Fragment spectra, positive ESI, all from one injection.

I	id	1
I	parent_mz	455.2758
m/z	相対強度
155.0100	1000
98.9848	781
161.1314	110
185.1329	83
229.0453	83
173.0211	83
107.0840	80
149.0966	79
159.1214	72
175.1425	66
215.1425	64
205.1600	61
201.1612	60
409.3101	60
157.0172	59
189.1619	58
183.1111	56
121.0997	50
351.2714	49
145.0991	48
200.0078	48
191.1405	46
Tentative composition C21H44O8P+. tR 6.7 min.
Peak assignments: m/z 98.9848 H4O4P+ | m/z 149.0966 C10H13O+ | m/z 155.0100 C3H8O5P+ | m/z 161.1314 C12H17+ | m/z 173.0211 C3H10O6P+ | m/z 185.1329 C14H17+ | m/z 189.1619 C14H21+ | m/z 215.1425 C15H19O+ | m/z 229.0453 C6H14O7P+

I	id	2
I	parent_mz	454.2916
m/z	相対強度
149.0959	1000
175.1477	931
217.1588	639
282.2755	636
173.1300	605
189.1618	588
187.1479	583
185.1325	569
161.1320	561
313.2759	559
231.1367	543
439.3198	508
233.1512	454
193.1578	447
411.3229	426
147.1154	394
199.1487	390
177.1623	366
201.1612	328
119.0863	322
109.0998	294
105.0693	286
Probably LPE 16:0, C21H44NO7P, as [M+H]+. A better scan would help confirm this. tR 6.4 min.
Peak assignments: m/z 105.0693 C8H9+ | m/z 109.0998 C8H13+ | m/z 147.1154 C11H15+ | m/z 149.0959 C10H13O+ | m/z 161.1320 C12H17+ | m/z 175.1477 C13H19+ | m/z 177.1623 C13H21+ | m/z 185.1325 C14H17+ | m/z 187.1479 C14H19+ | m/z 193.1578 C13H21O+ | m/z 199.1487 C15H19+ | m/z 217.1588 C15H21O+ | m/z 231.1367 C15H19O2+

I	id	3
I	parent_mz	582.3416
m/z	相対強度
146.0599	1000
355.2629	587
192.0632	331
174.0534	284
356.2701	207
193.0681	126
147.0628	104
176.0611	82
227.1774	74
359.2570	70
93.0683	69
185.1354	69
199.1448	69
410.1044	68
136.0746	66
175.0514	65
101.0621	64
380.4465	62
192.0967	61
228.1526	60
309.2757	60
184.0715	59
C34H48NO7+; most likely C34H47NO7 as [M+H]+. No structure assigned. A better scan would help confirm this. tR 6.1 min.
Peak assignments: m/z 136.0746 C8H10NO+ | m/z 146.0599 C9H8NO+ | m/z 174.0534 C10H8NO2+ | m/z 227.1774 C17H23+ | m/z 309.2757 C20H37O2+ | m/z 355.2629 C24H35O2+ | m/z 356.2701 C24H36O2+• | m/z 359.2570 C23H35O3+
Structure candidates for C34H47NO7 [M+H]+, most likely first: CC(CCC(=O)O)C1CCC2C3C(O)CC4CC(OC(=O)CC5C(=O)Nc6ccccc65)CCC4(C)C3CC(O)C12C (in silico) 15% | none of these 85%

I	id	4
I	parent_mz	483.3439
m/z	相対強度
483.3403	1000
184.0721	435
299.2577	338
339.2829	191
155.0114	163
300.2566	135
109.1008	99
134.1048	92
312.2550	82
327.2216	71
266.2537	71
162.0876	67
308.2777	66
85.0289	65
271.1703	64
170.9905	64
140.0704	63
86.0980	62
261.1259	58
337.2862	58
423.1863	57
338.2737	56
Neutral losses: C6H10O4 to 337.2862. Fragments with one fitting formula: 140.0704 C7H10NO2+, 109.1008 C8H13+, 85.0289 C4H5O2+. No formula scored well. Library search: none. tR 6.2 min.

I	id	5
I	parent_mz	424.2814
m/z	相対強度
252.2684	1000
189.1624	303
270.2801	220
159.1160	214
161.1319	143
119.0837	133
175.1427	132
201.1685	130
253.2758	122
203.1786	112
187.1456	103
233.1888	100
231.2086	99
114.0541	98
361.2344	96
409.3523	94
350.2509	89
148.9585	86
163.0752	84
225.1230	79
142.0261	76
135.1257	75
Tentative composition C20H43NO6P+. A better scan would help confirm this. tR 6.4 min.
Peak assignments: m/z 114.0541 C5H8NO2+ | m/z 142.0261 C2H9NO4P+ | m/z 159.1160 C12H15+ | m/z 161.1319 C12H17+ | m/z 163.0752 C10H11O2+ | m/z 189.1624 C14H21+ | m/z 203.1786 C15H23+ | m/z 225.1230 C9H22O4P+ loss of C11H21NO2 | m/z 231.2086 C17H27+ loss of C3H16NO6P | m/z 233.1888 C16H25O+ loss of C4H18NO5P | m/z 252.2684 C17H34N+ loss of C3H9O6P

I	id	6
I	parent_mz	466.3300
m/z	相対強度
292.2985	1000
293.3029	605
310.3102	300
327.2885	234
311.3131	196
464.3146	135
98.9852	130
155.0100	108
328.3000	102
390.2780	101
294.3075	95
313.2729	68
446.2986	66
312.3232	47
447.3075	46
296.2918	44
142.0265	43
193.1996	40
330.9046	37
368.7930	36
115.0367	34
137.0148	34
Probably LPE O-18:1, C23H48NO6P, as [M+H]+. tR 6.7 min.
Peak assignments: m/z 142.0265 C2H9NO4P+ | m/z 155.0100 C3H8O5P+ | m/z 292.2985 C20H38N+ loss of C3H11O6P | m/z 310.3102 C20H40NO+ loss of C3H9O5P | m/z 312.3232 C20H42NO+ loss of C3H7O5P | m/z 313.2729 C19H37O3+ loss of C4H12NO3P | m/z 327.2885 C20H39O3+ loss of C3H10NO3P

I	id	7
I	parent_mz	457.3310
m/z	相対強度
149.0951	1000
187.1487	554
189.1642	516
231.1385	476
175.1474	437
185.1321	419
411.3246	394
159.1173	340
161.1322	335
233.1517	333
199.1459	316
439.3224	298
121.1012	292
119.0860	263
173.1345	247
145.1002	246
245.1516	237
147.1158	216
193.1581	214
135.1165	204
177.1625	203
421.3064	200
C29H45O4+; most likely C29H44O4 as [M+H]+. No structure assigned. tR 6.4 min.
Peak assignments: m/z 119.0860 C9H11+ | m/z 121.1012 C9H13+ | m/z 135.1165 C10H15+ | m/z 145.1002 C11H13+ | m/z 147.1158 C11H15+ | m/z 149.0951 C10H13O+ | m/z 159.1173 C12H15+ | m/z 161.1322 C12H17+ | m/z 175.1474 C13H19+ | m/z 177.1625 C13H21+ | m/z 185.1321 C14H17+ | m/z 189.1642 C14H21+ | m/z 193.1581 C13H21O+ | m/z 231.1385 C15H19O2+ | m/z 233.1517 C15H21O2+ | m/z 245.1516 C16H21O2+ | m/z 411.3246 C28H43O2+ loss of CH2O2 | m/z 421.3064 C29H41O2+ loss of 2 H2O
Structure candidates for C29H44O4 [M+H]+, most likely first: 30-Norhederagenin, C=C1CCC2(C(=O)O)CCC3(C)C(=CCC4C5(C)CCC(O)C(C)(CO)C5CCC43C)C2C1 11% | CC(C)=CCCC1=C2C(CC3(C)C2CC(O)C2C4(C)CCC(O)C(C)C4CCC23C)OC1=O 4% | none of these 85%

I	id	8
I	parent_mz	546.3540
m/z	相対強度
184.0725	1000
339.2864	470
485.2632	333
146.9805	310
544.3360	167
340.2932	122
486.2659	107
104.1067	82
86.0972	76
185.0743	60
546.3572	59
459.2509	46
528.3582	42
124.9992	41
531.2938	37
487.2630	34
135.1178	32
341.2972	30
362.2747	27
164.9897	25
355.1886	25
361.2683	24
C28H53NO7P+; most likely C28H52NO7P as [M+H]+. No structure assigned. Likely class: Glycerophospholipids. tR 6.6 min.
Peak assignments: m/z 86.0972 C5H12N+ | m/z 104.1067 C5H14NO+ | m/z 124.9992 C2H6O4P+ | m/z 184.0725 C5H15NO4P+ | m/z 339.2864 C21H39O3+ | m/z 459.2509 C23H40O7P+ loss of C5H13N | m/z 546.3572 C28H53NO7P+ precursor

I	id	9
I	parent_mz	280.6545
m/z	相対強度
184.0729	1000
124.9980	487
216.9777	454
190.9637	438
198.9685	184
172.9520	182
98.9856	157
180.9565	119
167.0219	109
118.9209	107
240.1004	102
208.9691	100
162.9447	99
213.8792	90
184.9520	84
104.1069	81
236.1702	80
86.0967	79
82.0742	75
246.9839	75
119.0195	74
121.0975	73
No formula scored well. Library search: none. tR 6.6 min.

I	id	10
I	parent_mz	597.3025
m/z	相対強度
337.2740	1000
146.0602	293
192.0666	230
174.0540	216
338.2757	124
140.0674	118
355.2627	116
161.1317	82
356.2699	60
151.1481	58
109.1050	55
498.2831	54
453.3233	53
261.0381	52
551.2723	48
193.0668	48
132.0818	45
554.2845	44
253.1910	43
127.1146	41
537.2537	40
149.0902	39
A weak lead: LPI 18:2, C27H49O12P, [M+H]+. A better scan would help confirm this. tR 6.1 min.
Peak assignments: m/z 151.1481 C11H19+ | m/z 161.1317 C12H17+ | m/z 253.1910 C12H30O3P+ | m/z 261.0381 C13H9O6+ | m/z 337.2740 C21H37O3+ | m/z 355.2627 C24H35O2+

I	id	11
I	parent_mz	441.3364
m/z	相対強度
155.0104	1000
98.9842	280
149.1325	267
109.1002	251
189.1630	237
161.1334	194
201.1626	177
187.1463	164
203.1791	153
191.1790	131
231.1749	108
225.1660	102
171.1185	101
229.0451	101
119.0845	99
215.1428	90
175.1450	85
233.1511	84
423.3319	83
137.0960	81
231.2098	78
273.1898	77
Tentative composition C29H45O3+. tR 6.3 min.

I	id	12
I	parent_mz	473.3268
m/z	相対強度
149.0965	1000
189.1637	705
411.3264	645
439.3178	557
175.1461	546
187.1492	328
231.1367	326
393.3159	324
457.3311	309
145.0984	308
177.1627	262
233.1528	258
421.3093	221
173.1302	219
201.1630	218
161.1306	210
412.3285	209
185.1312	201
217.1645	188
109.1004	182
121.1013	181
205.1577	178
Tentative composition C29H45O5+. tR 6.4 min.
Peak assignments: m/z 109.1004 C8H13+ | m/z 121.1013 C9H13+ | m/z 149.0965 C10H13O+ | m/z 177.1627 C13H21+ | m/z 185.1312 C14H17+ | m/z 189.1637 C14H21+ | m/z 201.1630 C15H21+ | m/z 205.1577 C14H21O+ | m/z 231.1367 C15H19O2+ | m/z 233.1528 C15H21O2+ | m/z 393.3159 C28H41O+ loss of CH4O4 | m/z 411.3264 C28H43O2+ loss of CH2O3

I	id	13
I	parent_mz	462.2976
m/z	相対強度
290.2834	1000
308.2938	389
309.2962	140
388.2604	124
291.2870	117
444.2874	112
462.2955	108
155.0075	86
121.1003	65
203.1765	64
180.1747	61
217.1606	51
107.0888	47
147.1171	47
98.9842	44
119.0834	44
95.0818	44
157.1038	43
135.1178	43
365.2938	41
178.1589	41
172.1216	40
Probably LPE O-18:3, C23H44NO6P, as [M+H]+. tR 6.4 min.
Peak assignments: m/z 98.9842 H4O4P+ | m/z 121.1003 C9H13+ | m/z 147.1171 C11H15+ | m/z 178.1589 C12H20N+ | m/z 180.1747 C12H22N+ | m/z 290.2834 C20H36N+ loss of C3H9O6P | m/z 308.2938 C20H38NO+ loss of C3H7O5P | m/z 388.2604 C20H39NO4P+ loss of C3H6O2 | m/z 444.2874 C23H43NO5P+ loss of H2O | m/z 462.2955 C23H45NO6P+ precursor

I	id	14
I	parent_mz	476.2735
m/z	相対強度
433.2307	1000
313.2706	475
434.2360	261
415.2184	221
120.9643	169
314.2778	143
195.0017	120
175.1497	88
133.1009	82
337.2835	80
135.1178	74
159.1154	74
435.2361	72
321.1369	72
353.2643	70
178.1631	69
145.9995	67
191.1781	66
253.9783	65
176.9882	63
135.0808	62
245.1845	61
Probably LPE 16:0, C21H44NO7P, as [M+Na]+. tR 6.5 min.
Peak assignments: m/z 133.1009 C10H13+ | m/z 135.0808 C9H11O+ | m/z 145.9995 C4H5NO3P+ | m/z 159.1154 C12H15+ | m/z 191.1781 C14H23+ | m/z 195.0017 C3H9NaO6P+ | m/z 313.2706 C19H37O3+ loss of C2H7NNaO4P | m/z 337.2835 C18H42O3P+ loss of C3H2NNaO4 | m/z 353.2643 C19H38NaO4+ loss of C2H6NO3P | m/z 415.2184 C19H37NaO6P+ loss of C2H7NO | m/z 433.2307 C19H39NaO7P+ loss of C2H5N

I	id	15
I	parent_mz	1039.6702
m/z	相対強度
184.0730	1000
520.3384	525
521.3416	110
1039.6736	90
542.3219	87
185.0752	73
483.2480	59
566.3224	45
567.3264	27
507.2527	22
Tentative composition C52H101N2O14P2+. tR 6.2 min.
Peak assignments: m/z 184.0730 C5H15NO4P+ | m/z 1039.6736 C52H101N2O14P2+ precursor

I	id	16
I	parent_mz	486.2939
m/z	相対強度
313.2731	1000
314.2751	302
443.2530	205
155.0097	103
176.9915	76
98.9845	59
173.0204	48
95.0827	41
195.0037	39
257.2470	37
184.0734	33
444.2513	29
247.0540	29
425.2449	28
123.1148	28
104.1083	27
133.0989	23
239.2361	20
A weak lead: LPE O-18:2, C23H46NO6P, [M+Na]+. Another ion of the same compound would help confirm this. tR 6.8 min.
Peak assignments: m/z 176.9915 C3H7NaO5P+ | m/z 313.2731 C19H37O3+ loss of C4H9NNaO3P | m/z 443.2530 C21H41NaO6P+ loss of C2H5N

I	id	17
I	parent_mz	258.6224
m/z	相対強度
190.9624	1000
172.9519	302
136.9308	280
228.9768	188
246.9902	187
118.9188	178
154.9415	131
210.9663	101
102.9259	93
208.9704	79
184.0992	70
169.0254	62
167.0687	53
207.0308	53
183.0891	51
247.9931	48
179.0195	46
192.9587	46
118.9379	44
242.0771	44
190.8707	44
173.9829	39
Likely inorganic or metal-containing ion. tR 6.2 min.

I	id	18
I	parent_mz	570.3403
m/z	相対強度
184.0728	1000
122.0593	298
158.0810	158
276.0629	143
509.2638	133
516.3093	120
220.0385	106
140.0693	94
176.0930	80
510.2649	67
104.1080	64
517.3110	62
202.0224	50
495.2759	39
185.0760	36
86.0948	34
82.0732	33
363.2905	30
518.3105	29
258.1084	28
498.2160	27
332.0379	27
Neutral losses: 3 H2O to 516.3093. Fragments with one fitting formula: 158.0810 C7H12NO3+. No formula scored well. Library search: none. tR 6.5 min.

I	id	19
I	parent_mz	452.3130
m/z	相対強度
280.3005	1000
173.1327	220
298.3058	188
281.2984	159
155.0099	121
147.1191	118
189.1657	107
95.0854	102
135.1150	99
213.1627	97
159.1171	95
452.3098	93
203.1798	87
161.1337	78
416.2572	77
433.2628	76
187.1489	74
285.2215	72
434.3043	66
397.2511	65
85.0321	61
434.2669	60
Tentative composition C22H47NO6P+. tR 6.9 min.
Peak assignments: m/z 95.0854 C7H11+ | m/z 155.0099 C3H8O5P+ | m/z 159.1171 C12H15+ | m/z 173.1327 C13H17+ | m/z 203.1798 C15H23+ | m/z 213.1627 C16H21+ | m/z 280.3005 C19H38N+ loss of C3H9O6P | m/z 285.2215 C20H29O+ loss of C2H18NO5P | m/z 452.3098 C22H47NO6P+ precursor

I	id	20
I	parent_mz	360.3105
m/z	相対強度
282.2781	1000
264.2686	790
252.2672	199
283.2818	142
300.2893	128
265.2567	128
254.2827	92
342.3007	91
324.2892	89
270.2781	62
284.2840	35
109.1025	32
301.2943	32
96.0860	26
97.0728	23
A weak lead: Cer 20:0;O3, C20H41NO4, [M+H]+. tR 6.6 min.
Peak assignments: m/z 252.2672 C17H34N+ loss of C3H8O4 | m/z 254.2827 C17H36N+ loss of C3H6O4 | m/z 264.2686 C18H34N+ loss of C2H8O4 | m/z 270.2781 C17H36NO+ loss of C3H6O3 | m/z 282.2781 C18H36NO+ loss of C2H6O3 | m/z 300.2893 C18H38NO2+ loss of C2H4O2 | m/z 324.2892 C20H38NO2+ loss of 2 H2O | m/z 342.3007 C20H40NO3+ loss of H2O

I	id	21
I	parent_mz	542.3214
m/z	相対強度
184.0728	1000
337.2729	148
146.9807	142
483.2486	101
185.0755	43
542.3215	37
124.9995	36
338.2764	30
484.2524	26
Tentative composition C26H50NNaO7P+. Likely class: Glycerophospholipids. tR 6.2 min.
Peak assignments: m/z 146.9807 C2H5NaO4P+ | m/z 337.2729 C21H37O3+ | m/z 483.2486 C23H41NaO7P+ loss of C3H9N | m/z 542.3215 C26H50NNaO7P+ precursor

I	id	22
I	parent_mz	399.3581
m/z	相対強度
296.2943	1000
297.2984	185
[M+H]+ of C23H46N2O3; probably pendecamaine, CCCCCCCCCCCCCCCC(=O)NCCC[N+](C)(C)CC(=O)[O-] or a near isomer. Likely class: Carboxylic acids and derivatives. tR 6.5 min.
Peak assignments: m/z 296.2943 C19H38NO+ loss of C4H9NO2
Structure candidates for C23H46N2O3 [M+H]+, most likely first: pendecamaine, CCCCCCCCCCCCCCCC(=O)NCCC[N+](C)(C)CC(=O)[O-] 80% | none of these 20%

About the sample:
Organism: Mus musculus
Instrument: impact
Sample: extract: methanol-water (1:1); health: healthy; material: caecum tissue; method: C18 RP-UHPLC, Bruker Maxis Impact, positive ESI
Study: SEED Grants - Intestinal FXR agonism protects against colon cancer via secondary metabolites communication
Keywords: SEED Grants, Mouse, GNPS, Metabolomics
Accession: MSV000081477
